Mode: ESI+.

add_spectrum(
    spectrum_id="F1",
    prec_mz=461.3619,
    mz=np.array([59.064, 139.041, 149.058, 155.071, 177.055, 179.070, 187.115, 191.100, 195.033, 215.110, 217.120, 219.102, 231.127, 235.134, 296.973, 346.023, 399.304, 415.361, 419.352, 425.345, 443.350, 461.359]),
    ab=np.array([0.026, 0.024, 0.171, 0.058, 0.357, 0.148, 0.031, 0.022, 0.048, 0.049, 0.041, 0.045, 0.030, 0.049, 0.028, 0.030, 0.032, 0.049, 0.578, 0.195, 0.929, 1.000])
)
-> Losses from the precursor: C2H2O to 419.352. By mass alone: 155.071 C8H11O3+. RT 272 s.

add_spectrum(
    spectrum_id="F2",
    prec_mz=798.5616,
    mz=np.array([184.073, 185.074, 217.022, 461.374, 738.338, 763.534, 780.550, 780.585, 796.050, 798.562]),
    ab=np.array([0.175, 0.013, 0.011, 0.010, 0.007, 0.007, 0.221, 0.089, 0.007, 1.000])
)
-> Tentative composition C44H81NO9P+. A better scan would help confirm this. RT 276 s.

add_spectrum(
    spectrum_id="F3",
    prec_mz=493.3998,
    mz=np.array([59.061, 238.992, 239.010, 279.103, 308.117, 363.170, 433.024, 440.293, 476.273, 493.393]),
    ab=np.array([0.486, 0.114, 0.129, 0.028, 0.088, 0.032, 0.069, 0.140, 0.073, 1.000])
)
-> By mass alone: 59.061 C2H7N2+. Tentative formulas, best first: C29H53N2O4+ (36% of fragment height). RT 278 s.

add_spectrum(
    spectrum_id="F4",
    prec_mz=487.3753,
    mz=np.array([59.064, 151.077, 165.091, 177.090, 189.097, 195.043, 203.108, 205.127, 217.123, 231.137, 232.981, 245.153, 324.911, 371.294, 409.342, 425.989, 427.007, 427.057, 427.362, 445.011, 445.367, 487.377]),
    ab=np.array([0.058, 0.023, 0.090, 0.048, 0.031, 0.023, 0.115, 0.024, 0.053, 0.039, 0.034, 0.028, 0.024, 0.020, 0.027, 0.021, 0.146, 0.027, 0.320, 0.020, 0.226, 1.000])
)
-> Losses from the precursor: C2H2O to 445.367. Tentative composition C31H51O4+. A better scan would help confirm this. RT 295 s.

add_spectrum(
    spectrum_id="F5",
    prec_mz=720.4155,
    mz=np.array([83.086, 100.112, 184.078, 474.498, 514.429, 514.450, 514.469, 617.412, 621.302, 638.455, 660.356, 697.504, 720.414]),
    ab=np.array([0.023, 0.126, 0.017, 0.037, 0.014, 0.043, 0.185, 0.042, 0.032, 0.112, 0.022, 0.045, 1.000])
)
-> By mass alone: 100.112 C6H14N+, 83.086 C6H11+. RT 311 s.

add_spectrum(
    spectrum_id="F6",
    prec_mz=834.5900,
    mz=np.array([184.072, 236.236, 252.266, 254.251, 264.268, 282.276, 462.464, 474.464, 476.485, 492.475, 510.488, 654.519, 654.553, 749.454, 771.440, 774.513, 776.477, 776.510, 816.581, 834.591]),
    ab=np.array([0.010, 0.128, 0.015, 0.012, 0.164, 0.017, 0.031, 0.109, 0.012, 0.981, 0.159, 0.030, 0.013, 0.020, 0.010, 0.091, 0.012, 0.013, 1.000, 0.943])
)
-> Losses from the precursor: H2O to 816.581, C12H20O10 to 510.488. Fragment formulas: 816.581 C44H82NO12+, 510.488 C32H64NO3+, 264.268 C18H34N+. A weak lead: Hex2Cer 32:1;O2, C44H83NO13, [M+H]+. RT 314 s.

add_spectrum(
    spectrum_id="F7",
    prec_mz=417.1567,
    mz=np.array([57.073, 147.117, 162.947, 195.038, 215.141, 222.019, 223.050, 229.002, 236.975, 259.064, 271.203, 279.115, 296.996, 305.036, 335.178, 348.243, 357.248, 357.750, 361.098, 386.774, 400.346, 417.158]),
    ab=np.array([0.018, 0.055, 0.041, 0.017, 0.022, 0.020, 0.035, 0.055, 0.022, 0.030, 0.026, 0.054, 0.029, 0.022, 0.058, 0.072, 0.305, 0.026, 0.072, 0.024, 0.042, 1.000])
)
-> Assigned ions: 361.098 C15H23O6P2+, 335.178 C19H28O3P+, 279.115 C15H20O3P+, 229.002 C5H11O6P2+, 223.050 C4H17O6P2+, 147.117 C11H15+. Tentative composition C19H31O6P2+. RT 317 s.

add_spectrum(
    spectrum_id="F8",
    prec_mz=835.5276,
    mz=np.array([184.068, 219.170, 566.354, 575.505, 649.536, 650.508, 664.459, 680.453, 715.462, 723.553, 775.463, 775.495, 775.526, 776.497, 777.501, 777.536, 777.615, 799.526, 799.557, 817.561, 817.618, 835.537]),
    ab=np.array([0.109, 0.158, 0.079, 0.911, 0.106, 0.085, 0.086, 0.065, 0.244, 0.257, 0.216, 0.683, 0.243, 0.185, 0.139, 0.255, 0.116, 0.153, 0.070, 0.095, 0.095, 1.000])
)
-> Tentative composition C43H80O13P+. Another ion of the same compound would help confirm this. RT 319 s.

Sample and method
Source: Homo sapiens
Time: about 3 weeks, before tenth ECT
Treatment: electroconvulsive therapy
Material: blood plasma
Method: QTOF positive mode
Clinical group: treatment-resistant depression
Study: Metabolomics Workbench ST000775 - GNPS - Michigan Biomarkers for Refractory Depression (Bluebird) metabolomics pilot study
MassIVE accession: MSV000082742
